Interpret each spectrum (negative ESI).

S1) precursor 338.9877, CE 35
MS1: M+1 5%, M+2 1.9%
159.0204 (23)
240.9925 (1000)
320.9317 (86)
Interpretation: Tentative composition C6H13O12P2-. A better scan would help confirm this. Much of the strong signal is not assigned to this ion. Observed at 5.2 min.

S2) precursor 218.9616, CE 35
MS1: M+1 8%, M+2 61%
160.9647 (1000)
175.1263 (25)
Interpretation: Tentative composition C8H5Cl2O3-. Much of the strong signal is not assigned to this ion. Observed at 5.2 min.

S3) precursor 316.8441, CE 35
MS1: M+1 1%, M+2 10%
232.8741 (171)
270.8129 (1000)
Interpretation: Reads as inorganic or metal-containing ion. A better scan would help confirm this. Confidence 0.78. Observed at 5.3 min.

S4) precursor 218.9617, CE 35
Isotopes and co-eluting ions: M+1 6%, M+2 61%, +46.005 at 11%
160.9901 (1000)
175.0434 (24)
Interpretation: Tentative composition C8H5Cl2O3-. A better scan would help confirm this. Much of the strong signal is not assigned to this ion. Observed at 5.3 min.

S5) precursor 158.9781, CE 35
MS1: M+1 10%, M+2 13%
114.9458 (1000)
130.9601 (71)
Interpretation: Reads as inorganic or metal-containing ion. A better scan would help confirm this. Confidence 0.78. Observed at 5.2 min.

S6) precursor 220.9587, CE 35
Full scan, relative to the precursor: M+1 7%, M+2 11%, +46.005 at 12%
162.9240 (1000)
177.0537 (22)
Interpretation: Tentative composition C8H5Cl2O3-. What was isolated is the M+2 isotope of that ion. Observed at 5.3 min.

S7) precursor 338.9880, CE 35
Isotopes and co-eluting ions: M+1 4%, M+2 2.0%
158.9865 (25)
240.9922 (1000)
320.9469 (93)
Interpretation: Tentative composition C6H13O12P2-. A better scan would help confirm this. Much of the strong signal is not assigned to this ion. Observed at 5.3 min.

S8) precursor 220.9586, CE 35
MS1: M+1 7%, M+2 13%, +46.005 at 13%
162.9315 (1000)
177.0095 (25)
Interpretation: Ion formula C8H5Cl2O3-; adduct and structure open. What was isolated is the M+2 isotope of that ion. Observed at 5.2 min.

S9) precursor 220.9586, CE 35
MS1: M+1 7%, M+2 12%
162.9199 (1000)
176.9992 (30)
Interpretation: Tentative composition C8H5Cl2O3-. What was isolated is the M+2 isotope of that ion. Observed at 5.2 min.

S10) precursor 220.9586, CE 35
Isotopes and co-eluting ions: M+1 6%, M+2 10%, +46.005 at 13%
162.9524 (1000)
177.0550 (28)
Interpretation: Ion formula C8H5Cl2O3-; adduct and structure open. What was isolated is the M+2 isotope of that ion. Observed at 5.2 min.

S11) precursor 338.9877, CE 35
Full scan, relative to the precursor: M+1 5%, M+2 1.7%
158.9537 (23)
241.0095 (1000) C6H10O8P-
320.9575 (83)
Interpretation: Tentative composition C6H13O12P2-. A better scan would help confirm this. Confidence 0.88. Observed at 5.2 min.
Structure candidates for C6H14O12P2 [M-H]-, most likely first: 0.20 1,6-di-O-phosphono-fructose, O=C(COP(=O)(O)O)C(O)C(O)C(O)COP(=O)(O)O | 0.06 Glucose-1,6-diphosphate, O=P(O)(O)OCC1OC(OP(=O)(O)O)C(O)C(O)C1O | 0.03 1D-Myo-inositol 1,3-bisphosphate, O=P(O)(O)OC1C(O)C(O)C(O)C(OP(=O)(O)O)C1O | 0.71 none of these

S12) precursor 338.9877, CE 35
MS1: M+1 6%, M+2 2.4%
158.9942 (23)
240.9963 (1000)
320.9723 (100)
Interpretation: Tentative composition C6H13O12P2-. A better scan would help confirm this. Observed at 5.2 min.

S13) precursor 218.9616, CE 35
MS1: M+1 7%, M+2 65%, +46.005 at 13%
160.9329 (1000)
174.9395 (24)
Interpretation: Ion formula C8H5Cl2O3-; adduct and structure open. A better scan would help confirm this. Much of the strong signal is not assigned to this ion. Observed at 5.2 min.

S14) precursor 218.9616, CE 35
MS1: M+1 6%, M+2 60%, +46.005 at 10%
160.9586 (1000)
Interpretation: Ion formula C8H5Cl2O3-; adduct and structure open. Much of the strong signal is not assigned to this ion. Observed at 5.2 min.

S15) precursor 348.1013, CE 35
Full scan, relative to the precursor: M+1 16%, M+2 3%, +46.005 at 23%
207.0546 (1000) C13H7N2O-
304.0990 (857)
Interpretation: [M-H]- of C16H19N3O4S; a weak lead is Ampicillin, CC1(C)SC2C(NC(=O)C(N)c3ccccc3)C(=O)N2C1C(=O)O or something close to it. Confidence 0.64. Observed at 5.2 min.
Structure candidates for C16H19N3O4S [M-H]-, most likely first: 0.49 Ampicillin, CC1(C)SC2C(NC(=O)C(N)c3ccccc3)C(=O)N2C1C(=O)O | 0.03 Penicillin T, CC1(C)SC2C(NC(=O)Cc3ccc(N)cc3)C(=O)N2C1C(=O)O | 0.48 none of these

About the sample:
Listed for the study as a whole: Jatropha curcas, blank sample
Acquired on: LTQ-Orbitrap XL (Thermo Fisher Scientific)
Sample: dev stage: stage 2; organism: Jatropha curcas; tissue: fruit; isolate: KDRI2022_SE15_JC0002
Dataset: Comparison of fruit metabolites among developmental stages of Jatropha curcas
